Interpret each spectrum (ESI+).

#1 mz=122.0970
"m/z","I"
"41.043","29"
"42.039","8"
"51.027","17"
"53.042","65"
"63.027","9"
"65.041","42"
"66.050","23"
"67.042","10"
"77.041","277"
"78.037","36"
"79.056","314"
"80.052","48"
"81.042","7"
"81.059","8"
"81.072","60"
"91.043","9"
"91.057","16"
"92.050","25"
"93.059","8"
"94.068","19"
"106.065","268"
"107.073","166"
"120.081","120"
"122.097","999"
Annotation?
Tentative composition C8H12N+. A better scan would help confirm this. Observed at 9.6 min.

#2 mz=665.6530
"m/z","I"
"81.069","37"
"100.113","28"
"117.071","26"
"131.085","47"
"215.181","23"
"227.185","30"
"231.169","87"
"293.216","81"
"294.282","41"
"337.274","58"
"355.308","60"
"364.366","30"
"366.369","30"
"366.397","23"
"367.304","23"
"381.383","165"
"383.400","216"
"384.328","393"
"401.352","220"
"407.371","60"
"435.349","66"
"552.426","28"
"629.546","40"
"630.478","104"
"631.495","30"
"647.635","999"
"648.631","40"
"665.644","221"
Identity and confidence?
Tentative composition C42H85N2O3+. A better scan would help confirm this. Observed at 9.6 min.

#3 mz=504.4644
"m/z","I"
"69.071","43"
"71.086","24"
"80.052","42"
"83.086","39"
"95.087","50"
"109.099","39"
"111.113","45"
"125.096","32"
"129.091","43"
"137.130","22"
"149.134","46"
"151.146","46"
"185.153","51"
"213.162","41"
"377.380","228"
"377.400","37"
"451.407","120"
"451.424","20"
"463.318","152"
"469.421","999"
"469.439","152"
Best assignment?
Composition C29H62NO5+; not identified further. Observed at 9.6 min.

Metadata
Source given for the study: unidentified soil organisms
Mass spectrometer: TripleTOF 5600
Sample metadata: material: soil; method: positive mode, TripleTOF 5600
Project: Nitrogen deposition soil samples
Repository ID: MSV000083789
